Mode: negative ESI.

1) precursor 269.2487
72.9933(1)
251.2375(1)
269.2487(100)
Ion formula C17H33O2-; adduct and structure open. A better scan would help confirm this. Estimated probability 0.90. Observed at 44 s. Collision energy 77.
Annotated peaks: m/z 269.2487 C17H33O2- precursor | m/z 251.2375 C17H31O-

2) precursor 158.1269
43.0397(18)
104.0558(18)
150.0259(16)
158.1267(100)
Ion formula probably C9H17O2-. What was isolated is the M+1 isotope of that ion. Observed at 70 s. Collision energy 77.

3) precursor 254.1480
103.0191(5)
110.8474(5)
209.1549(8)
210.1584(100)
Ion formula C14H21O4-; adduct and structure open. What was isolated is the M+1 isotope of that ion. Observed at 94 s. Collision energy 77.

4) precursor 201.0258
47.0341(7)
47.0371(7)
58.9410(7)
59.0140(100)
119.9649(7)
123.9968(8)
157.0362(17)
Mass differences fit CO2 to 157.0362. Observed at 145 s. Collision energy 77.

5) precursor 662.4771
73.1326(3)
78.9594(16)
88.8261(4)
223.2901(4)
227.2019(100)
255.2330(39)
C35H69NO8P-; most likely C35H70NO8P as [M-H]-. No structure assigned. Class: Glycerophospholipids. Estimated probability 0.99. Observed at 149 s. Collision energy 77.
Annotated peaks: m/z 255.2330 C16H31O2- | m/z 227.2019 C14H27O2- | m/z 78.9594 O3P-

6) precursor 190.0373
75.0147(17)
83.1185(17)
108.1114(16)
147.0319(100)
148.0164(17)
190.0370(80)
C7H4N5O2-; most likely C7H5N5O2 as [M-H]-. No structure assigned. Estimated probability 0.71. Observed at 175 s. Collision energy 77.
Possible structures for C7H5N5O2 [M-H]- (probability): 2-amino-4-oxo-1H-pteridine-6-carbaldehyde, Nc1nc(=O)c2nc(C=O)cnc2[nH]1 48% | other 52%

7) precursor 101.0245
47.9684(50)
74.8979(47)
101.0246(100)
Ion formula C4H5O3-; adduct and structure open. A better scan would help confirm this. Observed at 180 s. Collision energy 77.

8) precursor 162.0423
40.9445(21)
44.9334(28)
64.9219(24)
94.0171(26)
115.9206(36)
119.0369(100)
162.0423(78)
Tentatively Pterin, Nc1nc(O)c2nccnc2n1 (C6H5N5O, [M-H]-). Estimated probability 0.53. Observed at 205 s. Collision energy 77.
Annotated peaks: m/z 162.0423 C6H4N5O- precursor | m/z 119.0369 C5H3N4- | m/z 94.0171 C4H2N2O-•
Possible structures for C6H5N5O [M-H]- (probability): Pterin, Nc1nc(O)c2nccnc2n1 53% | 6-imino-1-methylpurin-2-one, CN1C(=N)C2=NC=NC2=NC1=O 5% | other 42%

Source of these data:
Organism or sample type: Escherichia coli
MS platform: Thermo Orbitrap Exploris 240
Preparation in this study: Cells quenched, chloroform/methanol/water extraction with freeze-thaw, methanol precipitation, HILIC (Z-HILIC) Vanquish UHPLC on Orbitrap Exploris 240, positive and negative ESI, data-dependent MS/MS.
Sample metadata: strain: clinical isolate; dose: 4x MIC; time: 2 h; material: bacterial cell pellet
Dataset: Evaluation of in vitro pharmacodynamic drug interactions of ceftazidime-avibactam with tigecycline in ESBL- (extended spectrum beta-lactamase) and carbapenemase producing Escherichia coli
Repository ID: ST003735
